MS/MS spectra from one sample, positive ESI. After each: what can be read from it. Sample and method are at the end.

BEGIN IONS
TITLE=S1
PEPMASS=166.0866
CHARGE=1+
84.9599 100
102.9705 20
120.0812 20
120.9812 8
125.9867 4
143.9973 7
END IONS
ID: The ion is C9H12NO2+. Some main peaks are unassigned, so the spectrum may be mixed. Retention 0.9 min.

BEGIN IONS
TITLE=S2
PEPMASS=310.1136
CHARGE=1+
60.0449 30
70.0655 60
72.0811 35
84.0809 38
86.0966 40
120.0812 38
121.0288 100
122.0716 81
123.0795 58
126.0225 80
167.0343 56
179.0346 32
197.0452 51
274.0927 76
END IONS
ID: Likely formula C11H19NO9 ([M+H]+, ion C11H20NO9+). Retention 0.9 min.
Possible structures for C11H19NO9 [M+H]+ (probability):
N-acetylneuraminate, CC(=O)NC1C(O)CC(O)(C(=O)O)OC1C(O)C(O)CO 30%
Aceneuramic acid, CC(=O)NC(C(O)CC(=O)C(=O)O)C(O)C(O)C(O)CO 22%
CC(=O)NC(C(O)C(O)CO)C1OC(O)(C(=O)O)CC1O 14%
CC(=O)NC1C(O)CC2(OC1C(O)C(O)CO)OC2(O)O 5%
CC(=O)NC1C(O)CC(O)(C(=O)O)OC(C(O)CO)C1O 4%
none of these 25%
Peaks:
60.0449 C2H6NO+
70.0655 C4H8N+
72.0811 C4H10N+
84.0809 C5H10N+
86.0966 C5H12N+
120.0812 C8H10N+
121.0288 C7H5O2+
167.0343 C8H7O4+
179.0346 C9H7O4+
197.0452 C9H9O5+
274.0927 C11H16NO7+

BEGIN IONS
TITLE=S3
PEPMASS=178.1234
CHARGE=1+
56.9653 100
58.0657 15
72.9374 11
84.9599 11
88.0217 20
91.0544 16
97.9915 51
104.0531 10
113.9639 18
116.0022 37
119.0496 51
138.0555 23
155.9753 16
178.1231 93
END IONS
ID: Tentative composition C11H16NO+. This spectrum alone may not be enough to confirm it. Some main peaks are unassigned, so the spectrum may be mixed. Retention 0.9 min.

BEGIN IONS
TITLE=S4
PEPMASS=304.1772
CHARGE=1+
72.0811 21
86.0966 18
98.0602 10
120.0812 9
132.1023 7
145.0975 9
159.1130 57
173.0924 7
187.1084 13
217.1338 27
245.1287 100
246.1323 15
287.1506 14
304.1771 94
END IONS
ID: Likely N=C(N)NCCCC1NC(=O)C(Cc2ccccc2)NC1=O or a close isomer (C15H21N5O2, [M+H]+). Class: Carboxylic acids and derivatives. Retention 0.9 min.
Possible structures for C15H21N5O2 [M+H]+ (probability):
N=C(N)NCCCC1NC(=O)C(Cc2ccccc2)NC1=O 73%
none of these 27%
Peaks:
72.0811 C4H10N+
86.0966 C5H12N+
98.0602 C5H8NO+
120.0812 C8H10N+
132.1023 C6H14NO2+
145.0975 C6H13N2O2+
159.1130 C7H15N2O2+
217.1338 C13H17N2O+
245.1287 C14H17N2O2+
287.1506 C15H19N4O2+
304.1771 C15H22N5O2+ (precursor)

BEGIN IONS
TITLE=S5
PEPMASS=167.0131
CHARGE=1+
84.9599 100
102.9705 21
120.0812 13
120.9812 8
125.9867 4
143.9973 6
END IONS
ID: Likely calcium adduct ion: CaC5H7N2O2+. Retention 0.9 min.

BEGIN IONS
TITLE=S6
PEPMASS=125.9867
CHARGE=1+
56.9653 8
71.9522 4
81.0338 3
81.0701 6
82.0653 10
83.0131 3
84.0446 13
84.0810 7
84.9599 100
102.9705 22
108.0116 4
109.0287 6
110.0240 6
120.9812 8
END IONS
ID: Likely calcium adduct ion: CaC3H4NO2+. Retention 0.9 min.

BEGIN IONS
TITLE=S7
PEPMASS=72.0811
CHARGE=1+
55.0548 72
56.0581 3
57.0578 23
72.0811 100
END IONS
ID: Tentative composition C4H10N+. May be an in-source fragment. Retention 1.0 min.
Peaks:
55.0548 C4H7+
72.0811 C4H10N+ (precursor)

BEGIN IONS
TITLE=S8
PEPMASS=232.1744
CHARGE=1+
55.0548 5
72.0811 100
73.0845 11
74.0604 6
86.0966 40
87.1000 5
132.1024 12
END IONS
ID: Tentative composition C11H23N2O3+. What was isolated is the M+1 isotope of that ion. Retention 1.0 min.

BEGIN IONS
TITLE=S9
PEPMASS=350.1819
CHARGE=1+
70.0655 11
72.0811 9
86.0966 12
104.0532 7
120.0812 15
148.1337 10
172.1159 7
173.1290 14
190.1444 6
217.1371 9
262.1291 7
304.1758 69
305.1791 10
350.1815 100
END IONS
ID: Tentative composition C15H28NO8+. Retention 1.0 min.
Peaks:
70.0655 C4H8N+
72.0811 C4H10N+
86.0966 C5H12N+
120.0812 C8H10N+
148.1337 C7H18NO2+
190.1444 C9H20NO3+
262.1291 C11H20NO6+
304.1758 C14H26NO6+
350.1815 C15H28NO8+ (precursor)

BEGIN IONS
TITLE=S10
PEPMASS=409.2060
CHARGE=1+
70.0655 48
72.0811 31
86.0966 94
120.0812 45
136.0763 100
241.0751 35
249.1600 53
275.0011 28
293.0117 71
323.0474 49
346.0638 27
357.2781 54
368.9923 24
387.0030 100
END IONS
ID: Tentative composition C17H30N4NaO6+. This spectrum alone may not be enough to confirm it. Some main peaks are unassigned, so the spectrum may be mixed. Retention 1.0 min.

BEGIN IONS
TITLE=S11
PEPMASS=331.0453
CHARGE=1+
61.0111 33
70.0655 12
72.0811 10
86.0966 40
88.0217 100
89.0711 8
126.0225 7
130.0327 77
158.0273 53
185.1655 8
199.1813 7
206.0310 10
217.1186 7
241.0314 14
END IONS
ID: Likely formula C9H18N2O5S3 ([M+H]+, ion C9H19N2O5S3+). Class: Carboxylic acids and derivatives. Retention 1.0 min.
Possible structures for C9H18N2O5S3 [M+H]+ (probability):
CSCSCC(NC(C)=O)C(=O)NCCS(=O)(=O)O 50%
none of these 50%
Peaks:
61.0111 C2H5S+
70.0655 C4H8N+
72.0811 C4H10N+
86.0966 C5H12N+
88.0217 C3H6NS+
89.0711 C3H9N2O+
126.0225 C2H8NO3S+
130.0327 C5H8NOS+
158.0273 C6H8NO2S+
206.0310 C7H12NO2S2+
241.0314 C6H13N2O4S2+

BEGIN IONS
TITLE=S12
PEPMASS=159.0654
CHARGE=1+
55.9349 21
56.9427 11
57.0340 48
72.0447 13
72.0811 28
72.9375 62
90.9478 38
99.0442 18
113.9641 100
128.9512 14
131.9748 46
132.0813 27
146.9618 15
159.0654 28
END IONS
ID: Tentative composition C7H11O4+. A better scan would help confirm this. Some main peaks are unassigned, so the spectrum may be mixed. Retention 1.0 min.

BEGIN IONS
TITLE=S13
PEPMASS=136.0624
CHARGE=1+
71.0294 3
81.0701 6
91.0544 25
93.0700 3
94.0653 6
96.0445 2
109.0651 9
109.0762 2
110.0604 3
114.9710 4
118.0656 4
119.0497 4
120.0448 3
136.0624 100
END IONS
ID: Tentative composition C5H6N5+. Retention 1.1 min.

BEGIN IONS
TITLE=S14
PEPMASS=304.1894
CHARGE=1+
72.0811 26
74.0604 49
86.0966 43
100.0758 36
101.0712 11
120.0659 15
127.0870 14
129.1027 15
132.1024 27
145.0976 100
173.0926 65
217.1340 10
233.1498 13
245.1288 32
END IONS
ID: Low-mass fragments fit 132.1024 C6H14NO2+, 129.1027 C6H13N2O+, 127.0870 C6H11N2O+, 120.0659 C4H10NO3+, 101.0712 C4H9N2O+, 100.0758 C5H10NO+, 86.0966 C5H12N+, 74.0604 C3H8NO+, 72.0811 C4H10N+. Often a marker: 86.0966 (leucine or isoleucine immonium); isomers are possible. No formula scored well. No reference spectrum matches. Retention 1.1 min.

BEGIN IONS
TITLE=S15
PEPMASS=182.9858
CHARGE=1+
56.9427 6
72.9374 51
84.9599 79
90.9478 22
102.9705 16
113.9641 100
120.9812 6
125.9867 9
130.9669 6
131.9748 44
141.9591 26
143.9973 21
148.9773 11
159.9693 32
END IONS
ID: Likely inorganic or metal-containing ion. Retention 1.1 min.

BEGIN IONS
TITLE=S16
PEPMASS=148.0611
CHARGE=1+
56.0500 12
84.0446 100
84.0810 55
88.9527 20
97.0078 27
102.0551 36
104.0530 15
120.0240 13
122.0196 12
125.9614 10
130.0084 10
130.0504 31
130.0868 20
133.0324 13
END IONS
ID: [M+H]+ of C5H9NO4, probably glutamic acid, NC(CCC(=O)O)C(=O)O. Retention 1.1 min.

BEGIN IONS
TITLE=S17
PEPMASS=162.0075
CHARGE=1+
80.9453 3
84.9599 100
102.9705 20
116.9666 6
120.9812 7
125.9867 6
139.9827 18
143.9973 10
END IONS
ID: Likely inorganic or metal-containing ion. Retention 1.1 min.

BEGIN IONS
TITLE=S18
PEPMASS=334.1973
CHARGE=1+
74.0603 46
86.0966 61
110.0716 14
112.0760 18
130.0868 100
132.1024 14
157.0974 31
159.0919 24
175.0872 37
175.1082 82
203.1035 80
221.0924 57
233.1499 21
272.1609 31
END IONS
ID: [M+H]+ of C14H27N3O6; a weak lead is Thr-Thr-Leu, CC(C)CC(NC(=O)C(NC(=O)C(N)C(C)O)C(C)O)C(=O)O or something close to it. Retention 1.2 min.
Possible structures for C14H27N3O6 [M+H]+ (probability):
Thr-Thr-Leu, CC(C)CC(NC(=O)C(NC(=O)C(N)C(C)O)C(C)O)C(=O)O 19%
Thr-Thr-Ile, CCC(C)C(NC(=O)C(NC(=O)C(N)C(C)O)C(C)O)C(=O)O 7%
none of these 74%
Peaks:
74.0603 C3H8NO+
86.0966 C5H12N+
110.0716 C5H8N3+
112.0760 C6H10NO+
130.0868 C6H12NO2+
132.1024 C6H14NO2+
157.0974 C7H13N2O2+
159.0919 C10H11N2+
175.0872 C10H11N2O+
175.1082 C7H15N2O3+
203.1035 C8H15N2O4+
221.0924 C11H13N2O3+
233.1499 C10H21N2O4+
272.1609 C12H22N3O4+

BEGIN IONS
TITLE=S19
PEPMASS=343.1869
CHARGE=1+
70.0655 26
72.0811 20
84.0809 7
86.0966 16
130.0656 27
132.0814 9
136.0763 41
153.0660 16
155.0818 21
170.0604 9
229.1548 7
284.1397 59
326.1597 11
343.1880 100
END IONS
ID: Tentative composition C17H23N6O2+. Retention 1.2 min.
Possible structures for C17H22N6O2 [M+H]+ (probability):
NC(N)=NCCCC1NC(=O)C(Cc2c[nH]c3ccccc23)NC1=O 35%
none of these 65%
Peaks:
70.0655 C4H8N+
72.0811 C4H10N+
84.0809 C5H10N+
86.0966 C5H12N+
130.0656 C9H8N+
132.0814 C9H10N+
136.0763 C8H10NO+
153.0660 C7H9N2O2+
155.0818 C7H11N2O2+
170.0604 C11H8NO+
284.1397 C16H18N3O2+
343.1880 C17H23N6O2+ (precursor)

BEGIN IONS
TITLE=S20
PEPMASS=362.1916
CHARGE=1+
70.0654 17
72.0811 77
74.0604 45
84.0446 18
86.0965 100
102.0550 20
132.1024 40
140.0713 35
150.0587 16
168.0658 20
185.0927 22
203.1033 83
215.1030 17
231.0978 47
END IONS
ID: [M+H]+ of C15H27N3O7; a weak lead is Thr-Glu-Ile, CCC(C)C(NC(=O)C(CCC(=O)O)NC(=O)C(N)C(C)O)C(=O)O or something close to it. Retention 1.2 min.
Possible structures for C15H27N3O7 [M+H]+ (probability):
Thr-Glu-Leu, CC(C)CC(NC(=O)C(CCC(=O)O)NC(=O)C(N)C(C)O)C(=O)O 25%
Thr-Glu-Ile, CCC(C)C(NC(=O)C(CCC(=O)O)NC(=O)C(N)C(C)O)C(=O)O 9%
none of these 66%
Peaks:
70.0654 C4H8N+
72.0811 C4H10N+
74.0604 C3H8NO+
84.0446 C4H6NO+
86.0965 C5H12N+
102.0550 C4H8NO2+
132.1024 C6H14NO2+
140.0713 C7H10NO2+
168.0658 C8H10NO3+
185.0927 C8H13N2O3+
203.1033 C8H15N2O4+
215.1030 C9H15N2O4+
231.0978 C9H15N2O5+

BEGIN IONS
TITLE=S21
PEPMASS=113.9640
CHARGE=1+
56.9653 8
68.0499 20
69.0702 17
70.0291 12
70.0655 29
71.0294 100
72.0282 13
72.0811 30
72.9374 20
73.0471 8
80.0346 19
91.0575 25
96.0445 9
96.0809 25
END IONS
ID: No formula scored well. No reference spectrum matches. Retention 1.2 min.

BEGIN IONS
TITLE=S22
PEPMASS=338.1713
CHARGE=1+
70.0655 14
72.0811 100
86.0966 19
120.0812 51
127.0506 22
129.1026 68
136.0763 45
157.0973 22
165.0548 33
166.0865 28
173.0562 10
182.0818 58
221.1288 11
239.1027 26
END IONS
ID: [M+H]+ of C16H23N3O5; a weak lead is Val-Gly-Tyr, CC(C)C(N)C(=O)NCC(=O)NC(Cc1ccc(O)cc1)C(=O)O or something close to it. Retention 1.2 min.
Possible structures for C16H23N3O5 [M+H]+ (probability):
Val-Gly-Tyr, CC(C)C(N)C(=O)NCC(=O)NC(Cc1ccc(O)cc1)C(=O)O 34%
Gly-Val-Tyr, CC(C)C(NC(=O)CN)C(=O)NC(Cc1ccc(O)cc1)C(=O)O 8%
none of these 58%
Peaks:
70.0655 C4H8N+
72.0811 C4H10N+
86.0966 C5H12N+
120.0812 C8H10N+
127.0506 C5H7N2O2+
129.1026 C6H13N2O+
136.0763 C8H10NO+
157.0973 C7H13N2O2+
165.0548 C9H9O3+
166.0865 C9H12NO2+
173.0562 C6H9N2O4+
182.0818 C9H12NO3+
221.1288 C12H17N2O2+
239.1027 C11H15N2O4+

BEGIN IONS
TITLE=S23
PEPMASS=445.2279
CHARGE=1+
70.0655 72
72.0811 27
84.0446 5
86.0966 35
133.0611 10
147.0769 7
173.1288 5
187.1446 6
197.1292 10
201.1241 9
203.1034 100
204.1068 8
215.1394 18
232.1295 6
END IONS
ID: Likely formula C19H32N4O8 ([M+H]+, ion C19H33N4O8+). Retention 1.2 min.
Peaks:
70.0655 C4H8N+
72.0811 C4H10N+
84.0446 C4H6NO+
86.0966 C5H12N+
133.0611 C4H9N2O3+
147.0769 C5H11N2O3+
173.1288 C8H17N2O2+
187.1446 C9H19N2O2+
197.1292 C10H17N2O2+
201.1241 C9H17N2O3+
203.1034 C8H15N2O4+
215.1394 C10H19N2O3+
232.1295 C9H18N3O4+

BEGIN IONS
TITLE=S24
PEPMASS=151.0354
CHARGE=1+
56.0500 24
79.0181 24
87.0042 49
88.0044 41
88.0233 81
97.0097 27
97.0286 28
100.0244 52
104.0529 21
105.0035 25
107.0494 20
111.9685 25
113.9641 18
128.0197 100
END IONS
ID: Low-mass fragments fit 97.0286 C5H5O2+. No formula scored well. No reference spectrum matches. Retention 1.2 min.

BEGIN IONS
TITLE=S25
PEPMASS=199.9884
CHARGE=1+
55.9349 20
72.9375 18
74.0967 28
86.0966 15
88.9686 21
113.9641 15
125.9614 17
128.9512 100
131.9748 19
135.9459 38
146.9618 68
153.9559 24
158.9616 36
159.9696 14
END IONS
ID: Likely inorganic or metal-containing ion. Retention 1.2 min.

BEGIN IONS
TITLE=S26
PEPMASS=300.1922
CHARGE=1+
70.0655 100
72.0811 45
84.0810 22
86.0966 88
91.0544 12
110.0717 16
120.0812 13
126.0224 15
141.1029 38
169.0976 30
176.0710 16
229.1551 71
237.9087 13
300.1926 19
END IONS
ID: [M+H]+ of C14H25N3O4; a weak lead is Ala-Pro-Ile, CCC(C)C(NC(=O)C1CCCN1C(=O)C(C)N)C(=O)O or something close to it. Retention 1.3 min.
Possible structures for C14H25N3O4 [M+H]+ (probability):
Ala-Pro-Ile, CCC(C)C(NC(=O)C1CCCN1C(=O)C(C)N)C(=O)O 10%
Ala-Pro-Leu, CC(C)CC(NC(=O)C1CCCN1C(=O)C(C)N)C(=O)O 5%
none of these 85%
Peaks:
70.0655 C4H8N+
72.0811 C4H10N+
84.0810 C5H10N+
86.0966 C5H12N+
91.0544 C7H7+
110.0717 C5H8N3+
120.0812 C8H10N+
141.1029 C7H13N2O+
169.0976 C8H13N2O2+
229.1551 C11H21N2O3+
300.1926 C14H26N3O4+ (precursor)

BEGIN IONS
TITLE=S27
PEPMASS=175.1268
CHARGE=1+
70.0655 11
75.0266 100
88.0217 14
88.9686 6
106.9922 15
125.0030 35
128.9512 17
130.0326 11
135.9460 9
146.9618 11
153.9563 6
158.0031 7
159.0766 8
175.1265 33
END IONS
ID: Tentative composition C8H19N2S+. Retention 1.3 min.
Peaks:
70.0655 C4H8N+
75.0266 C3H7S+
88.0217 C3H6NS+
175.1265 C8H19N2S+ (precursor)

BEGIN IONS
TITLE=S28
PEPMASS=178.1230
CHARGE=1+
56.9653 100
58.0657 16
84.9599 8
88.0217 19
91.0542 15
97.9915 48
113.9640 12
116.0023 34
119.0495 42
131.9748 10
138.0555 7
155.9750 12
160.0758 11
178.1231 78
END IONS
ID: Tentative composition C11H16NO+. This spectrum alone may not be enough to confirm it. Some main peaks are unassigned, so the spectrum may be mixed. Retention 1.3 min.

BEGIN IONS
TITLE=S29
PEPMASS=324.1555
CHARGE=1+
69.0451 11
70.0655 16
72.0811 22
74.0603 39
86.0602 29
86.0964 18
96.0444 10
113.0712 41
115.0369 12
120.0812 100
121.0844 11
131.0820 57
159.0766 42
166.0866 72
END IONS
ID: [M+H]+ of C15H21N3O5; a weak lead is Gly-Thr-Phe, CC(O)C(NC(=O)CN)C(=O)NC(Cc1ccccc1)C(=O)O or something close to it. Retention 1.3 min.
Possible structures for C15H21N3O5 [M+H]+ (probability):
Gly-Thr-Phe, CC(O)C(NC(=O)CN)C(=O)NC(Cc1ccccc1)C(=O)O 62%
Thr-Gly-Phe, CC(O)C(N)C(=O)NCC(=O)NC(Cc1ccccc1)C(=O)O 5%
none of these 33%
Peaks:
69.0451 C3H5N2+
70.0655 C4H8N+
72.0811 C4H10N+
74.0603 C3H8NO+
86.0602 C4H8NO+
86.0964 C5H12N+
96.0444 C5H6NO+
113.0712 C5H9N2O+
120.0812 C8H10N+
131.0820 C5H11N2O2+
159.0766 C6H11N2O3+
166.0866 C9H12NO2+

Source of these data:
Source: Mus musculus
Instrument: Q Exactive
Material: feces
Dataset: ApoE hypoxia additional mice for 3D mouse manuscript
